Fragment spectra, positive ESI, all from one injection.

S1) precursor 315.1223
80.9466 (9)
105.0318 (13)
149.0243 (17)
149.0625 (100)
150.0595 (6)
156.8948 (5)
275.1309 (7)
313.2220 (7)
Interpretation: The ion is C18H19O5+. A better scan would help confirm this. Much of the strong signal is not assigned to this ion. Eluted at 8.6 min.

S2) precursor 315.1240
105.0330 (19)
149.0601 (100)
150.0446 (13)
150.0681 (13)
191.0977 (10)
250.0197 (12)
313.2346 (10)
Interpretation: [M+H]+ of C18H18O5, probably Diethylene glycol dibenzoate, O=C(OCCOCCOC(=O)c1ccccc1)c1ccccc1. Eluted at 8.6 min.
Structure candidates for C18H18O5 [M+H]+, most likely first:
- Diethylene glycol dibenzoate, O=C(OCCOCCOC(=O)c1ccccc1)c1ccccc1 0.87
- other 0.13
Fragment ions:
- 105.0330 = C7H5O+ benzoyl
- 149.0601 = C9H9O2+

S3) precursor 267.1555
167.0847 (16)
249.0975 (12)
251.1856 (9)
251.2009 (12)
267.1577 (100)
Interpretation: Best ion formula, uncertain: C15H23O4+. A better scan would help confirm this. Eluted at 8.7 min.

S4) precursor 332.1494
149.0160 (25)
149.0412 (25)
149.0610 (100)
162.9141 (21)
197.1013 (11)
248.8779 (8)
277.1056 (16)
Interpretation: C18H22NO5+; most likely C18H18O5 as [M+NH4]+. No structure assigned. A better scan would help confirm this. Eluted at 8.7 min.
Structure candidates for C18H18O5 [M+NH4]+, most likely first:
- Diethylene glycol dibenzoate, O=C(OCCOCCOC(=O)c1ccccc1)c1ccccc1 0.32
- other 0.68
Fragment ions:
- 149.0610 = C9H9O2+
- 277.1056 = C15H17O5+

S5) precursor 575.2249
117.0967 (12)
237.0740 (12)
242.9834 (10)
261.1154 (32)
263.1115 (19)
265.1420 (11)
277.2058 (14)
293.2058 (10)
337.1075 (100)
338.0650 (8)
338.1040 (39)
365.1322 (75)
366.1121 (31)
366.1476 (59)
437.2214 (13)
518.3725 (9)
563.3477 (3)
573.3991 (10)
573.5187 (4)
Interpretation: C31H36NaO9+; most likely C31H36O9 as [M+Na]+. No structure assigned. A better scan would help confirm this. Eluted at 8.8 min.
Fragment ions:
- 365.1322 = C20H22NaO5+
- 437.2214 = C23H33O8+

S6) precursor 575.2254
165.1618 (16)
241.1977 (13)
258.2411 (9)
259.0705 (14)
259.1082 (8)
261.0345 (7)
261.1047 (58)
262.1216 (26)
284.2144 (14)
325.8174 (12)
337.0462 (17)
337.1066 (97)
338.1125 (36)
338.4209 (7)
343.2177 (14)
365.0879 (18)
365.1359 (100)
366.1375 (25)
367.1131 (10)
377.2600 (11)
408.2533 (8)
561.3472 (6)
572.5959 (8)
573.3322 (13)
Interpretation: C31H36NaO9+; most likely C31H36O9 as [M+Na]+. No structure assigned. Eluted at 8.8 min.
Fragment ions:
- 241.1977 = C18H25+
- 259.0705 = C16H12NaO2+
- 259.1082 = C17H16NaO+
- 367.1131 = C19H20NaO6+

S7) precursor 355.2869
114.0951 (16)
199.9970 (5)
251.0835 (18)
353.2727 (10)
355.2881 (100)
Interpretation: Best ion formula, uncertain: C21H39O4+. A better scan would help confirm this. Eluted at 8.9 min.

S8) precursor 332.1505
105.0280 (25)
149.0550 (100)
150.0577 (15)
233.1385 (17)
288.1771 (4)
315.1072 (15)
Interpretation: The ion is C18H22NO5+. A better scan would help confirm this. Much of the strong signal is not assigned to this ion. Eluted at 8.9 min.

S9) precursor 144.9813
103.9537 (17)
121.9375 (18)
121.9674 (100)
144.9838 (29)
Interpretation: Best ion formula, uncertain: C2H7ClO3P+. Much of the strong signal is not assigned to this ion. Eluted at 9.2 min.

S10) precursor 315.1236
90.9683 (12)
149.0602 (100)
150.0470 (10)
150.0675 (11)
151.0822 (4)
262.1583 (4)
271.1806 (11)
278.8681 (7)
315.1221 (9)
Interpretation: C18H19O5+; most likely C18H18O5 as [M+H]+. No structure assigned. A better scan would help confirm this. Eluted at 9.2 min.
Structure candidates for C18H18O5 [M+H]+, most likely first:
- Diethylene glycol dibenzoate, O=C(OCCOCCOC(=O)c1ccccc1)c1ccccc1 0.21
- other 0.79
Fragment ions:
- 149.0602 = C9H9O2+
- 315.1221 = C18H19O5+ precursor

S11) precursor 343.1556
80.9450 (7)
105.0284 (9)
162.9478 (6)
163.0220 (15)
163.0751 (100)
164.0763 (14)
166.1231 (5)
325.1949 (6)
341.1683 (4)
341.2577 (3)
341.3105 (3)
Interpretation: [M+H]+ of C20H22O5, probably Di(propylene glycol) dibenzoate, CC(COCC(C)OC(=O)c1ccccc1)OC(=O)c1ccccc1. A better scan would help confirm this. Eluted at 9.2 min.
Structure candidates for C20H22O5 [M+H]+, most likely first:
- Di(propylene glycol) dibenzoate, CC(COCC(C)OC(=O)c1ccccc1)OC(=O)c1ccccc1 0.77
- other 0.23
Fragment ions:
- 163.0751 = C10H11O2+

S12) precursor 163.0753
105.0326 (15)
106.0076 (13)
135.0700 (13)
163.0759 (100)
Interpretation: The ion is C10H11O2+. A better scan would help confirm this. Eluted at 9.3 min.

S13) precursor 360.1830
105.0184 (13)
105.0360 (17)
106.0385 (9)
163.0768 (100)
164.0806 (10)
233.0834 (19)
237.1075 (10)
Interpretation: [M+NH4]+ of C20H22O5; best candidate, uncertain: Di(propylene glycol) dibenzoate, CC(COCC(C)OC(=O)c1ccccc1)OC(=O)c1ccccc1. Likely class: Benzene and substituted derivatives. Eluted at 9.3 min.
Structure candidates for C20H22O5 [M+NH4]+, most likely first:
- Di(propylene glycol) dibenzoate, CC(COCC(C)OC(=O)c1ccccc1)OC(=O)c1ccccc1 0.61
- 2-(2-benzoyloxypropoxy)propyl benzoate, CC(COC(=O)c1ccccc1)OCC(C)OC(=O)c1ccccc1 0.14
- 2-(1-benzoyloxypropan-2-yloxy)propyl benzoate, CC(COC(=O)c1ccccc1)OC(C)COC(=O)c1ccccc1 0.06
- 3-(3-benzoyloxypropoxy)propyl benzoate, O=C(OCCCOCCCOC(=O)c1ccccc1)c1ccccc1 0.04
- other 0.15
Fragment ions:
- 105.0184 = C3H5O4+
- 163.0768 = C10H11O2+
- 233.0834 = C13H13O4+

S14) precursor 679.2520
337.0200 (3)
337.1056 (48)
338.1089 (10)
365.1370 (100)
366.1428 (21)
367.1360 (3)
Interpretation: Ranked ion formulas (unconfirmed): C40H39O10+, score 0.17. Eluted at 9.4 min.

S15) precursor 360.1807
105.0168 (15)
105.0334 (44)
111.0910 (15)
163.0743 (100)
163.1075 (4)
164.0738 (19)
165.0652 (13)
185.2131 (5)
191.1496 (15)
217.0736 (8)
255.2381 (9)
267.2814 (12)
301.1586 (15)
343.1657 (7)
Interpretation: [M+NH4]+ of C20H22O5; probably Di(propylene glycol) dibenzoate, CC(COCC(C)OC(=O)c1ccccc1)OC(=O)c1ccccc1 or a near isomer. Likely class: Benzene and substituted derivatives. A better scan would help confirm this. Eluted at 9.5 min.
Structure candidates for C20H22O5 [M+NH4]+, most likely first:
- Di(propylene glycol) dibenzoate, CC(COCC(C)OC(=O)c1ccccc1)OC(=O)c1ccccc1 0.46
- 2-(2-benzoyloxypropoxy)propyl benzoate, CC(COC(=O)c1ccccc1)OCC(C)OC(=O)c1ccccc1 0.19
- 2-(1-benzoyloxypropan-2-yloxy)propyl benzoate, CC(COC(=O)c1ccccc1)OC(C)COC(=O)c1ccccc1 0.09
- 3-(3-benzoyloxypropoxy)propyl benzoate, O=C(OCCCOCCCOC(=O)c1ccccc1)c1ccccc1 0.08
- other 0.18
Fragment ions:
- 105.0168 = C3H5O4+
- 105.0334 = C7H5O+
- 163.0743 = C10H11O2+

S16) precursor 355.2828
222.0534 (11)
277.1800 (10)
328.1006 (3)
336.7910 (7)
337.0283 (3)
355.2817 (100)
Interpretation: Best ion formula, uncertain: C21H39O4+. A better scan would help confirm this. Eluted at 9.5 min.

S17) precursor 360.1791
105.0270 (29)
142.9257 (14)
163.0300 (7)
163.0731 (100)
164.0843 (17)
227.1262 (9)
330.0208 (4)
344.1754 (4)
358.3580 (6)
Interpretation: The ion is C20H26NO5+. A better scan would help confirm this. Much of the strong signal is not assigned to this ion. Eluted at 9.5 min.

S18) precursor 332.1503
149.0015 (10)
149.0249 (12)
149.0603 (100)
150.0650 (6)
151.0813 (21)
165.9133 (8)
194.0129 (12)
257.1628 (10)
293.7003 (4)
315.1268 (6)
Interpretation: Best ion formula, uncertain: C18H22NO5+. Eluted at 9.5 min.
Fragment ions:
- 149.0249 = C8H5O3+
- 149.0603 = C9H9O2+

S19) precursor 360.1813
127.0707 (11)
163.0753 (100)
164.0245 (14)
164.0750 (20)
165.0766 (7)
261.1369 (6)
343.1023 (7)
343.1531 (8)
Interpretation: Best ion formula, uncertain: C20H26NO5+. A better scan would help confirm this. Eluted at 9.5 min.
Fragment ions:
- 163.0753 = C10H11O2+
- 343.1531 = C20H23O5+

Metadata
MS platform: maXis
Sample metadata: method: reverse phase C18, positive ESI, maXis II; run type: blank
Title: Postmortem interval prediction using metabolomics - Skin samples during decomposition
